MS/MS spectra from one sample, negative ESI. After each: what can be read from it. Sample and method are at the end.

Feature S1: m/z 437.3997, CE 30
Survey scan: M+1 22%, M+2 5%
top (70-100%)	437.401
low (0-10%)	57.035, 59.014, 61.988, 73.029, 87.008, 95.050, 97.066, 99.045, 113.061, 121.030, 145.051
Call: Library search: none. No formula scored well. Elutes at 8.3 min.

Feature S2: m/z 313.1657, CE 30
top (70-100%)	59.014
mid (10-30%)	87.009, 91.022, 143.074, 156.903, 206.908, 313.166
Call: The ion is C16H25O6-. This scan alone may not settle the call. Confidence 0.96. The spectrum may be mixed. Elutes at 8.3 min.
Peak formulas, by exact mass: 59.014: C2H3O2-; 87.009: C3H3O3-; 313.166: precursor

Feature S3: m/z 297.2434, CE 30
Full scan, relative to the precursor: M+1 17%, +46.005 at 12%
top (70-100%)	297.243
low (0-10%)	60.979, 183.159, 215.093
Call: Tentative composition C18H33O3-. Elutes at 8.3 min.

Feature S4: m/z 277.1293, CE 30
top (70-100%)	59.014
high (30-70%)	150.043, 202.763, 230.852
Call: Tentative composition C12H21O7-. This scan alone may not settle the call. The spectrum may be mixed. Elutes at 8.3 min.

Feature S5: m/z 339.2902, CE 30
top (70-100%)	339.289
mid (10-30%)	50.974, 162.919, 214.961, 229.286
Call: Tentative composition C21H39O3-. The spectrum may be mixed. Elutes at 8.3 min.

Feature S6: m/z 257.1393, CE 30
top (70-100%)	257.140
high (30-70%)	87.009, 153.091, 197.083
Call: Tentative composition C13H21O5-. Confidence 0.86. The spectrum may be mixed. Elutes at 8.3 min.
Peak formulas, by exact mass: 87.009: C3H3O3-; 153.091: C9H13O2-; 257.140: precursor

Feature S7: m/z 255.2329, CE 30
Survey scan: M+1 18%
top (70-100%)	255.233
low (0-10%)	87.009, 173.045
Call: Tentative composition C16H31O2-. This scan alone may not settle the call. Elutes at 8.3 min.

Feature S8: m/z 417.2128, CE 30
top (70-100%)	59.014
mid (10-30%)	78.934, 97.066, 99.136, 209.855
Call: Tentative composition C20H33O9-. Confidence 0.83. The spectrum may be mixed. Elutes at 8.3 min.
Peak formulas, by exact mass: 59.014: C2H3O2-; 97.066: C6H9O-

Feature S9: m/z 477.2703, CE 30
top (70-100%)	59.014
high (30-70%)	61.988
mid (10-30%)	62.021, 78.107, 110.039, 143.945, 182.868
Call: Tentative composition C23H41O10-. This scan alone may not settle the call. Some main peaks are unassigned, so the spectrum may be mixed. The spectrum may be mixed. Elutes at 8.3 min.

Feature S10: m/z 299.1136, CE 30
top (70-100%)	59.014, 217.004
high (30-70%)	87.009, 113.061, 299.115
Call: Tentative composition C14H19O7-. This scan alone may not settle the call. Confidence 0.89. The spectrum may be mixed. Elutes at 8.4 min.
Peak formulas, by exact mass: 59.014: C2H3O2-; 87.009: C3H3O3-; 113.061: C6H9O2-; 299.115: precursor

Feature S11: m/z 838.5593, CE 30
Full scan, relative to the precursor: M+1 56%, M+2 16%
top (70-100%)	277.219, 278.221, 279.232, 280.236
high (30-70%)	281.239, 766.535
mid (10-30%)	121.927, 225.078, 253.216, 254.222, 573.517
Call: Tentative composition C46H81NO10P-. Elutes at 8.3 min.

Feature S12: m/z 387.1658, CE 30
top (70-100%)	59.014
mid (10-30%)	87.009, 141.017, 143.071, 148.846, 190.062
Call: Tentative composition C18H27O9-. Confidence 0.57. The spectrum may be mixed. Elutes at 8.3 min.
Peak formulas, by exact mass: 59.014: C2H3O2-; 87.009: C3H3O3-; 143.071: C7H11O3-

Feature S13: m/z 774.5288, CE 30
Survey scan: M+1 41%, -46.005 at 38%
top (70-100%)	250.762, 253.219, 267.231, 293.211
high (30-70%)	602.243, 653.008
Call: Tentative composition C41H77NO10P-. Elutes at 8.3 min.

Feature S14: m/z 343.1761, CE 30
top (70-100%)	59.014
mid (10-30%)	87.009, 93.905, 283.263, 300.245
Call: Tentative composition C17H27O7-. Confidence 0.85. The spectrum may be mixed. Elutes at 8.3 min.
Peak formulas, by exact mass: 59.014: C2H3O2-; 87.009: C3H3O3-

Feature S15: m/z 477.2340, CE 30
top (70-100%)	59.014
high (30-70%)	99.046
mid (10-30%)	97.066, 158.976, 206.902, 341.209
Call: Tentative composition C22H37O11-. Confidence 0.54. The spectrum may be mixed. Elutes at 8.3 min.
Peak formulas, by exact mass: 59.014: C2H3O2-; 97.066: C6H9O-; 99.046: C5H7O2-

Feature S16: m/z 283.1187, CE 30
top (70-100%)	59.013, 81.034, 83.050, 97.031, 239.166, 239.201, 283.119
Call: The ion is C14H19O6-. This scan alone may not settle the call. Confidence 0.97. The spectrum may be mixed. Elutes at 8.4 min.
Peak formulas, by exact mass: 59.013: C2H3O2-; 81.034: C5H5O-; 83.050: C5H7O-; 283.119: precursor

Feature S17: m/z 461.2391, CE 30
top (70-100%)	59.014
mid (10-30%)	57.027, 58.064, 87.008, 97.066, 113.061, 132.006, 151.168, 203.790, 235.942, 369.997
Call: Tentative composition C22H37O10-. Confidence 0.68. The spectrum may be mixed. Elutes at 8.3 min.
Peak formulas, by exact mass: 59.014: C2H3O2-; 87.008: C3H3O3-; 97.066: C6H9O-; 113.061: C6H9O2-

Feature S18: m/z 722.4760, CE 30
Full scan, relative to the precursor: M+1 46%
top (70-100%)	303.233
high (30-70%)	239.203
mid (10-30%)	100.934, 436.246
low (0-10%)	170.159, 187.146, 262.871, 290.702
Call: Likely formula C40H70NO8P ([M-H]-, ion C40H69NO8P-). Likely class: Glycerophospholipids. This scan alone may not settle the call. Confidence 0.91. Elutes at 8.3 min.
Peak formulas, by exact mass: 303.233: C20H31O2-; 436.246: C20H39NO7P-

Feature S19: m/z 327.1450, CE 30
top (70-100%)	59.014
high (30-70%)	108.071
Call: Tentative composition C16H23O7-. This scan alone may not settle the call. Confidence 0.84. The spectrum may be mixed. Elutes at 8.3 min.
Peak formulas, by exact mass: 59.014: C2H3O2-

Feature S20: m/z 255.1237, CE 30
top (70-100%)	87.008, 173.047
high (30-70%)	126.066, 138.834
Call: The ion is C13H19O5-. This scan alone may not settle the call. The spectrum may be mixed. Elutes at 8.3 min.

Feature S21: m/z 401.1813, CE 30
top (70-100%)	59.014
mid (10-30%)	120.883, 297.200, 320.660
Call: Tentative composition C19H29O9-. Confidence 0.64. The spectrum may be mixed. Elutes at 8.3 min.
Peak formulas, by exact mass: 59.014: C2H3O2-

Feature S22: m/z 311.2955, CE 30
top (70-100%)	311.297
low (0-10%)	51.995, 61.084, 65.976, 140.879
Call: Tentative composition C20H39O2-. This scan alone may not settle the call. The spectrum may be mixed. Elutes at 8.3 min.

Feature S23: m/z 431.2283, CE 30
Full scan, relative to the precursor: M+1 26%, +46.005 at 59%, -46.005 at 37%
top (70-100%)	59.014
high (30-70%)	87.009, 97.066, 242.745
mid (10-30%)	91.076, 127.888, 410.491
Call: Tentative composition C21H35O9-. Confidence 0.87. Elutes at 8.4 min.
Peak formulas, by exact mass: 59.014: C2H3O2-; 87.009: C3H3O3-; 91.076: C4H11O2-; 97.066: C6H9O-

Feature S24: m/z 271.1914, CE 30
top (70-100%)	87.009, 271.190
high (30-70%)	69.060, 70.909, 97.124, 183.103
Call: Tentative composition C15H27O4-. Confidence 0.81. The spectrum may be mixed. Elutes at 8.3 min.
Peak formulas, by exact mass: 87.009: C3H3O3-; 183.103: C10H15O3- (C5H12O lost); 271.190: precursor

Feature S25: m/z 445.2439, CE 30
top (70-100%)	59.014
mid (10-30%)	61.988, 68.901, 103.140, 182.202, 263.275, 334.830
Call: Tentative composition C22H37O9-. This scan alone may not settle the call. Confidence 0.74. The spectrum may be mixed. Elutes at 8.3 min.
Peak formulas, by exact mass: 59.014: C2H3O2-

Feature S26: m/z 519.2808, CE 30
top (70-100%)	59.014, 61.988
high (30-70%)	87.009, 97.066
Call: Tentative composition C25H43O11-. Another ion of the same compound would help confirm this. Confidence 0.56. The spectrum may be mixed. Elutes at 8.3 min.
Peak formulas, by exact mass: 59.014: C2H3O2-; 87.009: C3H3O3-; 97.066: C6H9O-

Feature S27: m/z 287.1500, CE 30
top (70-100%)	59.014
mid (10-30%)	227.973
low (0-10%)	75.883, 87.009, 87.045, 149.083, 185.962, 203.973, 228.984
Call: Tentative composition C14H23O6-. Confidence 0.57. The spectrum may be mixed. Elutes at 8.3 min.
Peak formulas, by exact mass: 59.014: C2H3O2-; 87.009: C3H3O3-; 87.045: C4H7O2-

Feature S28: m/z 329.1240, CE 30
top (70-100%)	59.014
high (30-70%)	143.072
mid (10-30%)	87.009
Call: Tentative composition C15H21O8-. This scan alone may not settle the call. Confidence 0.87. The spectrum may be mixed. Elutes at 8.3 min.
Peak formulas, by exact mass: 59.014: C2H3O2-; 87.009: C3H3O3-; 143.072: C7H11O3-

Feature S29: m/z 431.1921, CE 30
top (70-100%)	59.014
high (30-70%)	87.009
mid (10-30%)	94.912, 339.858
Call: Tentative composition C20H31O10-. Confidence 0.85. The spectrum may be mixed. Elutes at 8.3 min.
Peak formulas, by exact mass: 59.014: C2H3O2-; 87.009: C3H3O3-

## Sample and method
Species: Caenorhabditis elegans
Instrument: Thermo Orbitrap ID-X Tribrid
This injection: method: negative mode lipidomics, C18; time: day 1 adult; material: whole worms (day 1 adults); medium: NGM plates with OP50, 51 mM NaCl; genotype: osm-8(dr170) mutant; sample source: C.Elegans tissue
Study: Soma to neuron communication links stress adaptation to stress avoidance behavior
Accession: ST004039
